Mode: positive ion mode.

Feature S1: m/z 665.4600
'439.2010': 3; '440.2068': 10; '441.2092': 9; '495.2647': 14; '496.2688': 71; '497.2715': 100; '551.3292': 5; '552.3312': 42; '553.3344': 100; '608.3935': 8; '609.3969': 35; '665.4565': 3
Best ion formula, uncertain: C42H64O4P+. The selected precursor is its M+2 isotope peak. Eluted at 3489 s.

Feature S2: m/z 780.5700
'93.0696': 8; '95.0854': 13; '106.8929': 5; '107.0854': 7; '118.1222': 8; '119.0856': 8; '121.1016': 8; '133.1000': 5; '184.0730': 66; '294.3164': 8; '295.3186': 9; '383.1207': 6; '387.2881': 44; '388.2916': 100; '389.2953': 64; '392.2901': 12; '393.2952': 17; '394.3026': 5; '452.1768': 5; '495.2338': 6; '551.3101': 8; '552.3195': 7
Fragments with one fitting formula: 121.1016 C9H13+, 119.0856 C9H11+, 118.1222 C6H16NO+, 107.0854 C8H11+, 95.0854 C7H11+, 93.0696 C7H9+. No confident formula. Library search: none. Eluted at 3495 s.

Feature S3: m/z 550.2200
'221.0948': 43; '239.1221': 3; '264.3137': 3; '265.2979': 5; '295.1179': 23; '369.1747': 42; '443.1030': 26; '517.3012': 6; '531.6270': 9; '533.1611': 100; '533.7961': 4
Reads as siloxane background ion. A better scan would help confirm this. Eluted at 3497 s.

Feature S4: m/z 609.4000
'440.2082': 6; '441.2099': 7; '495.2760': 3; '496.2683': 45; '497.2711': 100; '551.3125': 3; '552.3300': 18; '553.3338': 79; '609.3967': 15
Formula candidates: C34H57O9+ (76% of fragment height). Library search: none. Eluted at 3499 s.

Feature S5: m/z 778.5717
'294.3539': 2; '387.3489': 44 (C26H45NO+•); '392.3272': 100 (C21H47NO3P+); '393.0277': 7; '637.6606': 7; '760.6736': 15
The ion is C45H81NO7P+. Likely class: Glycerophospholipids. A better scan would help confirm this. Eluted at 3509 s.

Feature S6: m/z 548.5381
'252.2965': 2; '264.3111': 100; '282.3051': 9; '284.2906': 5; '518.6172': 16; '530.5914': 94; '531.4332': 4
The ion is C36H70NO2+. A better scan would help confirm this. Much of the strong signal is not assigned to this ion. Eluted at 3509 s.

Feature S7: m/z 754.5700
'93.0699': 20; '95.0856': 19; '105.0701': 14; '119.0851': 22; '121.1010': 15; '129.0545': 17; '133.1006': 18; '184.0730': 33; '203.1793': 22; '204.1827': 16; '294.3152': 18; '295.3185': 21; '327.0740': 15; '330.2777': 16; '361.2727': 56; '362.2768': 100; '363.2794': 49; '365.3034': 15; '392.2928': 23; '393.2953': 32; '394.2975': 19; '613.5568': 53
Fragments with one fitting formula: 133.1006 C10H13+, 121.1010 C9H13+, 119.0851 C9H11+, 105.0701 C8H9+, 95.0856 C7H11+, 93.0699 C7H9+. No confident formula. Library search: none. Eluted at 3512 s.

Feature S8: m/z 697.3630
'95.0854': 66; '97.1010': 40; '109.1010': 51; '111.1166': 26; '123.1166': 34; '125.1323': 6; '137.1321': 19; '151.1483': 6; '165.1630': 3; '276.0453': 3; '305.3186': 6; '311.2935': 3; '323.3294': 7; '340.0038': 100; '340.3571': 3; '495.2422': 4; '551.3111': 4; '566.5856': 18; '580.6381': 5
Fragments with one fitting formula: 151.1483 C11H19+, 137.1321 C10H17+, 125.1323 C9H17+, 123.1166 C9H15+, 111.1166 C8H15+, 109.1010 C8H13+, 97.1010 C7H13+, 95.0854 C7H11+. No confident formula. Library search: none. Eluted at 3525 s.

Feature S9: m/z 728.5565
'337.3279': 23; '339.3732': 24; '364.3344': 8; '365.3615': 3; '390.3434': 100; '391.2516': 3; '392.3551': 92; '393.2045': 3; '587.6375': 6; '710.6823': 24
The ion is C41H79NO7P+. A better scan would help confirm this. Eluted at 3529 s.

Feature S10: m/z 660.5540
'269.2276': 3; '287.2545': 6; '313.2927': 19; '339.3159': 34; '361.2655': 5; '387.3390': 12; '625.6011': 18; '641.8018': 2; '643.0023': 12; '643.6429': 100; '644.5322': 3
The ion is C41H74NO5+. A better scan would help confirm this. Much of the strong signal is not assigned to this ion. Eluted at 3536 s.

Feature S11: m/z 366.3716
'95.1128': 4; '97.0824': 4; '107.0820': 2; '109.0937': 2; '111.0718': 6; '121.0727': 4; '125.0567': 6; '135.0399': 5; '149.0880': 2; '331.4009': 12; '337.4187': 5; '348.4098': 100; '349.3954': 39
The ion is C24H48NO+. A better scan would help confirm this. Much of the strong signal is not assigned to this ion. Eluted at 3543 s.

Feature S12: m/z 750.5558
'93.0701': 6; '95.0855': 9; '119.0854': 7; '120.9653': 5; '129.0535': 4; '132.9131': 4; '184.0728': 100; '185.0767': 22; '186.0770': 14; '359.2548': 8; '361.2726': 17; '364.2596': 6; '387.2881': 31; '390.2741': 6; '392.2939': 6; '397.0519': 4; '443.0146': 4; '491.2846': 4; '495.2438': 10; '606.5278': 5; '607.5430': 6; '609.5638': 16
Fragments with one fitting formula: 119.0854 C9H11+, 95.0855 C7H11+, 93.0701 C7H9+. No confident formula. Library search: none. Eluted at 3551 s.

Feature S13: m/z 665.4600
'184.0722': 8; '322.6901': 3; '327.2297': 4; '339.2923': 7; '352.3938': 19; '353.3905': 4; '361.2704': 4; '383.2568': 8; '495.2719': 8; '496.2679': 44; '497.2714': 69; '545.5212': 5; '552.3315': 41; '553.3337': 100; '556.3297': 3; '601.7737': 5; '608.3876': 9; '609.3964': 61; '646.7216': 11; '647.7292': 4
Best ion formula, uncertain: C42H64O4P+. The selected precursor is its M+2 isotope peak. Eluted at 3552 s.

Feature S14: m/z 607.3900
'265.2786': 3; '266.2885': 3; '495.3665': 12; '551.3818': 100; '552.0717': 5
Best ion formula, uncertain: C38H56O4P+. A better scan would help confirm this. Much of the strong signal is not assigned to this ion. Eluted at 3555 s.

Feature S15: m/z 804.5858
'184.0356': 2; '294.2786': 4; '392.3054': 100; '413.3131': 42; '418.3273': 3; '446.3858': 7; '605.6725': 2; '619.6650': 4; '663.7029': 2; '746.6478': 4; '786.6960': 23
The ion is C47H83NO7P+. Likely class: Glycerophospholipids. A better scan would help confirm this. Eluted at 3563 s.

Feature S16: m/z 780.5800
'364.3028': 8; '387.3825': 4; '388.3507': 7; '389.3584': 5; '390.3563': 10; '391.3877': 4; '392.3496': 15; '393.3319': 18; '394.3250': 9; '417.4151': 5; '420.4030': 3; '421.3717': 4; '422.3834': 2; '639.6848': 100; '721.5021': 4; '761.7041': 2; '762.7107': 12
Best ion formula, uncertain: C45H81NO7P+. The selected precursor is its M+2 isotope peak. Eluted at 3564 s.

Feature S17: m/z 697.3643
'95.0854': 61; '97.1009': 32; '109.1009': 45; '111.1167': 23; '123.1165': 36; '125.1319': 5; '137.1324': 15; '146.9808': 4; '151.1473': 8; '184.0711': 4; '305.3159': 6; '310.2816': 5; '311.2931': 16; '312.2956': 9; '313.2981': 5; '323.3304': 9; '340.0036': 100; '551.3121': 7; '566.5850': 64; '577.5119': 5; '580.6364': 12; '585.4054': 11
Fragments with one fitting formula: 151.1473 C11H19+, 137.1324 C10H17+, 123.1165 C9H15+, 111.1167 C8H15+, 109.1009 C8H13+, 97.1009 C7H13+, 95.0854 C7H11+. No confident formula. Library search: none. Eluted at 3589 s.

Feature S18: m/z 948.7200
'113.1334': 5; '146.8988': 5; '184.0729': 100 (C5H15NO4P+); '211.0611': 6; '264.2670': 20 (C18H34N+); '265.2705': 19; '384.1879': 6; '432.3673': 7 (C24H50NO5+); '606.6157': 8 (C40H80NO2+); '812.3083': 6
Tentatively the lipid PI-Cer 46:1;O2 (C52H102NO11P, [M+H]+). Eluted at 3592 s.

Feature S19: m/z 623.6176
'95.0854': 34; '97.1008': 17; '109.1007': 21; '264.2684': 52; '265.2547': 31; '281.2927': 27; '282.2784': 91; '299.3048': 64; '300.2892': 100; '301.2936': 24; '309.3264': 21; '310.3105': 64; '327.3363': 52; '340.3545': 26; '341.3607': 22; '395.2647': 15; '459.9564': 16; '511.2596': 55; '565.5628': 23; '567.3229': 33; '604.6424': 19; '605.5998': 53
Fragments with one fitting formula: 109.1007 C8H13+, 97.1008 C7H13+, 95.0854 C7H11+. No confident formula. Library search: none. Eluted at 3595 s.

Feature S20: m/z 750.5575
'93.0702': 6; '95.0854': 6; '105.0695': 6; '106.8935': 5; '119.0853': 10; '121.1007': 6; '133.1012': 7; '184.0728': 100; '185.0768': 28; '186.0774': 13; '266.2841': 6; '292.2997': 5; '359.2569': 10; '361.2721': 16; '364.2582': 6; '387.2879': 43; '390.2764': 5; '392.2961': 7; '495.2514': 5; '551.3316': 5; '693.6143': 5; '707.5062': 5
Fragments with one fitting formula: 133.1012 C10H13+, 121.1007 C9H13+, 119.0853 C9H11+, 105.0695 C8H9+, 95.0854 C7H11+, 93.0702 C7H9+. No confident formula. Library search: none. Eluted at 3614 s.

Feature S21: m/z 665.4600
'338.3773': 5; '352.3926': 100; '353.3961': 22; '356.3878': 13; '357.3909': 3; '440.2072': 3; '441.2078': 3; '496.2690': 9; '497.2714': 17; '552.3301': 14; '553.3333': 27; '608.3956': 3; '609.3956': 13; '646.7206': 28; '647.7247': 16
Best ion formula, uncertain: C42H64O4P+. The selected precursor is its M+2 isotope peak. Eluted at 3616 s.

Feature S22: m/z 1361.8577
'730.3713': 4; '996.8982': 100 (C64H118NO6+); '997.9105': 42; '1158.9623': 67; '1159.9822': 34
[M+Na]+ of C68H126N2O23; a weak lead is CCCCCCCCCCCCCC=CC(O)C(COC1OC(CO)C(OC2OC(CO)C(OC3OC(CO)C(O)C(O)C3NC(C)=O)C(OC3OC(CO)C(O)C(O)C3O)C2O)C(O)C1O)NC(=O)CCCCCCCCCCCCCCCCCCCCCCC or something close to it. A better scan would help confirm this. Eluted at 3622 s.

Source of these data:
Sample origin: Homo sapiens
Acquired on: LTQ Orbitrap Velos
Sample: method: lipidomics LC-MS/MS, HSST3 column, positive mode; treatment: icMERS-CoV infection; material: primary lung fibroblasts; time: 48 h
Dataset: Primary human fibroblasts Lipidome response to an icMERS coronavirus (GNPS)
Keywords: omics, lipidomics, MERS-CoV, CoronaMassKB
